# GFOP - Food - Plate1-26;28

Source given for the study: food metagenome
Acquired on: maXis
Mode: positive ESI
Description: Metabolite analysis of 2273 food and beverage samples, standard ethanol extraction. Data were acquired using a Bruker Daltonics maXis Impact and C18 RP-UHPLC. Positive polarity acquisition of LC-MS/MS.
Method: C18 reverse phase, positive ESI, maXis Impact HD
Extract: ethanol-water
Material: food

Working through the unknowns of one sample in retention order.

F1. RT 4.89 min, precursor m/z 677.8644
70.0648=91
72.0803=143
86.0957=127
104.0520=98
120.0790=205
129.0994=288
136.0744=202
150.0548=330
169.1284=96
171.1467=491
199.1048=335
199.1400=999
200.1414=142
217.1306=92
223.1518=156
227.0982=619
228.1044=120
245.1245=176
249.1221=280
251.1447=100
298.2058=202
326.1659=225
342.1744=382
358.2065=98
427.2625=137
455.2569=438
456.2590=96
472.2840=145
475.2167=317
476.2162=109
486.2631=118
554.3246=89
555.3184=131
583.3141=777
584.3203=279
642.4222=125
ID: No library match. Formula: undetermined. By mass alone: 86.0957 C5H12N+, 72.0803 C4H10N+, 70.0648 C4H8N+.

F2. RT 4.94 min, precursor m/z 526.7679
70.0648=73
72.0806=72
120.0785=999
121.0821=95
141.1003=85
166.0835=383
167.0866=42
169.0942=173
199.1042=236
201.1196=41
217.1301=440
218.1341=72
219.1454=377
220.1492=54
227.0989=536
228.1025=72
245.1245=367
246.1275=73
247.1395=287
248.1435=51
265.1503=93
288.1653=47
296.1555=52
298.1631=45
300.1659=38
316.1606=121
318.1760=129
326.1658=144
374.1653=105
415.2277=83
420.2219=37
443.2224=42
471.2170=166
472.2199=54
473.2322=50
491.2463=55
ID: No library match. Formula: undetermined. By mass alone: 72.0806 C4H10N+, 70.0648 C4H8N+.

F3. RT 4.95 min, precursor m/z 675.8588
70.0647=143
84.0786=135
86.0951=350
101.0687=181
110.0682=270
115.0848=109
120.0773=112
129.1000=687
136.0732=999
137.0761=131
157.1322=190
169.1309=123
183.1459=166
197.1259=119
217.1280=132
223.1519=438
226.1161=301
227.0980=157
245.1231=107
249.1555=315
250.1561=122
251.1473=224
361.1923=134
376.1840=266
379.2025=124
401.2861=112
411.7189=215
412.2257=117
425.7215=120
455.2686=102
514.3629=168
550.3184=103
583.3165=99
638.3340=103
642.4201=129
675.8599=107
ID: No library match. Formula: undetermined. By mass alone: 70.0647 C4H8N+.

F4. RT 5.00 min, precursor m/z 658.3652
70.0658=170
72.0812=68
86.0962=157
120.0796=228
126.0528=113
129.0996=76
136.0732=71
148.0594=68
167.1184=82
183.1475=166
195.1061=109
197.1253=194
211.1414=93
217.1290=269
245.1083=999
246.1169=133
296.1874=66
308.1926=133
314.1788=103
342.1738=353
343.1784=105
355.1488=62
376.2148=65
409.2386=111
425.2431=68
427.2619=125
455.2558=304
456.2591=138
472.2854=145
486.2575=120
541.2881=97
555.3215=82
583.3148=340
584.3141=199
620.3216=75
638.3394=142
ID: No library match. Formula: undetermined. By mass alone: 167.1184 C9H15N2O+, 86.0962 C5H12N+, 72.0812 C4H10N+, 70.0658 C4H8N+.

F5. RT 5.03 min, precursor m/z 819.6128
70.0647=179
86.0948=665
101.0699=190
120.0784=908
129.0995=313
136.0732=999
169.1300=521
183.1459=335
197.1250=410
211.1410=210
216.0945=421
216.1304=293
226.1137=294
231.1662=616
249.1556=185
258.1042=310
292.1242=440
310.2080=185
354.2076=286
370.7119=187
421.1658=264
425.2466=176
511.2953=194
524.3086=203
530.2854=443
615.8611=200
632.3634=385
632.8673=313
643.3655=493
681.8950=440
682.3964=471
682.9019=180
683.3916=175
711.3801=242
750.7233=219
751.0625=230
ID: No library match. Formula: undetermined. By mass alone: 101.0699 C4H9N2O+, 70.0647 C4H8N+.

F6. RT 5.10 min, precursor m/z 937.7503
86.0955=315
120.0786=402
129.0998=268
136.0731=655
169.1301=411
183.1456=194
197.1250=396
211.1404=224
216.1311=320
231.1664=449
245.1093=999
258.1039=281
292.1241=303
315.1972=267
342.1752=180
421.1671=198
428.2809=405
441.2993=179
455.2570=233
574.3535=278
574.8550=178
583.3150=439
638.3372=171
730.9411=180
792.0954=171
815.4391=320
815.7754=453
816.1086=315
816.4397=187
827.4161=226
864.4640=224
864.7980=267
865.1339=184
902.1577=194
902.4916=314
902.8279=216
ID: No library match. Formula: undetermined. By mass alone: 86.0955 C5H12N+.

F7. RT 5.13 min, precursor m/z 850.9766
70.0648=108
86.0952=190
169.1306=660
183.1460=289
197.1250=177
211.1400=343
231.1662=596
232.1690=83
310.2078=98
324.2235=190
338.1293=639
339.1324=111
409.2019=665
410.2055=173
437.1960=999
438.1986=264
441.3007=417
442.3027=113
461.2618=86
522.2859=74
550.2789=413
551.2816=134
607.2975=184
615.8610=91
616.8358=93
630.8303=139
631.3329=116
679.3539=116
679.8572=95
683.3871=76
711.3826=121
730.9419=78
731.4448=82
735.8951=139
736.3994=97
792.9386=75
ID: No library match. Formula: undetermined. By mass alone: 86.0952 C5H12N+, 70.0648 C4H8N+.

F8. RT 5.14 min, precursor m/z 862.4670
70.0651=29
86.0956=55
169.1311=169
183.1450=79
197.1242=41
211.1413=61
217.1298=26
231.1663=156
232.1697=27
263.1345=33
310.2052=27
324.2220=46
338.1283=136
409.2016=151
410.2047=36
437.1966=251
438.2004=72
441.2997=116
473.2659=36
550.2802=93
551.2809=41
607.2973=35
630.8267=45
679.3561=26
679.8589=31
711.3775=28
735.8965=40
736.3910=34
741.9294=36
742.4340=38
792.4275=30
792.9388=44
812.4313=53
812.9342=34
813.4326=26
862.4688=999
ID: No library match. Formula: undetermined. By mass alone: 86.0956 C5H12N+, 70.0651 C4H8N+.

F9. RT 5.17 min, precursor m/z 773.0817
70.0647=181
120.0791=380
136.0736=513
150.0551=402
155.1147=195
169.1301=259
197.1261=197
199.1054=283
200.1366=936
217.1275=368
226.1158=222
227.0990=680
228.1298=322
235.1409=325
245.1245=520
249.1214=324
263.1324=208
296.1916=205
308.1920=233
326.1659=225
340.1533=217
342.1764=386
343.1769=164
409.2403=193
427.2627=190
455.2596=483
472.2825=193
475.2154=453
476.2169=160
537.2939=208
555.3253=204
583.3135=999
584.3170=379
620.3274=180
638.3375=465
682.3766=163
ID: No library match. Formula: undetermined. By mass alone: 70.0647 C4H8N+.

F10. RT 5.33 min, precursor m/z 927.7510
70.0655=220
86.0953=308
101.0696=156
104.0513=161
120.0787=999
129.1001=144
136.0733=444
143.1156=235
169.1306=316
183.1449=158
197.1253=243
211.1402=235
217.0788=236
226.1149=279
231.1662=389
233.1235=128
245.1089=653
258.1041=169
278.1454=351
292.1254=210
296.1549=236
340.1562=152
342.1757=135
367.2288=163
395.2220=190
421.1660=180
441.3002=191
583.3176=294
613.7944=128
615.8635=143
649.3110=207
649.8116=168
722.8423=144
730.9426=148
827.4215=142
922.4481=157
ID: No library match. Formula: undetermined. By mass alone: 86.0953 C5H12N+, 70.0655 C4H8N+.

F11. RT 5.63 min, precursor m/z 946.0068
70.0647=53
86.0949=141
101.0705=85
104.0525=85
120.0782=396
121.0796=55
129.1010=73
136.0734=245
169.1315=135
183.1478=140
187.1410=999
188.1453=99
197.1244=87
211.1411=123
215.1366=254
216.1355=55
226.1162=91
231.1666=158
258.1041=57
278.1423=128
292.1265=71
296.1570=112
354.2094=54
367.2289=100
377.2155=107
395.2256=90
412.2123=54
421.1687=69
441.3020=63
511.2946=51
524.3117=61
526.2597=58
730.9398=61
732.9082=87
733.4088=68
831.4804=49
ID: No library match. Formula: undetermined. By mass alone: 101.0705 C4H9N2O+, 70.0647 C4H8N+.

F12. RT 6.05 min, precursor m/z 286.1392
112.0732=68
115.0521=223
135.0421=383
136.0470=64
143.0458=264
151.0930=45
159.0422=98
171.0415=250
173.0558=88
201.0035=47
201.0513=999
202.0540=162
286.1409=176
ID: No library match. Formula candidates: C12H20N3O5+ 0.26.

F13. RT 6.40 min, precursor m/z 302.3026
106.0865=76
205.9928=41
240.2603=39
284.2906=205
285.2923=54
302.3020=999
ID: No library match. Formula: undetermined. Precursor loses H2O to 284.2906.

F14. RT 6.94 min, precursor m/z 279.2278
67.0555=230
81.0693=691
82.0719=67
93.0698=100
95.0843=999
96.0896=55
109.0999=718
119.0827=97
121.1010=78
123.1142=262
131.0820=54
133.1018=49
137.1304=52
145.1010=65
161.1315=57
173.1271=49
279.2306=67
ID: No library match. Formula: undetermined.

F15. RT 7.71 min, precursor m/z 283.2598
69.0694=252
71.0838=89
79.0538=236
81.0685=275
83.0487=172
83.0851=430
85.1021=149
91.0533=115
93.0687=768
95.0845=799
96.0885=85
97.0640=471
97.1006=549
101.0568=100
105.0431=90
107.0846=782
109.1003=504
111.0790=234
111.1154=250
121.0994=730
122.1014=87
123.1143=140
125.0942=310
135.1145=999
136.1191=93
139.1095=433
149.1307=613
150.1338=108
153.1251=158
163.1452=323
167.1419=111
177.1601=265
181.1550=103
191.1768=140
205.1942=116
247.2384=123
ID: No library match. Formula: undetermined. Precursor loses 2 H2O to 247.2384. By mass alone: 83.0851 C6H11+, 79.0538 C6H7+, 69.0694 C5H9+.
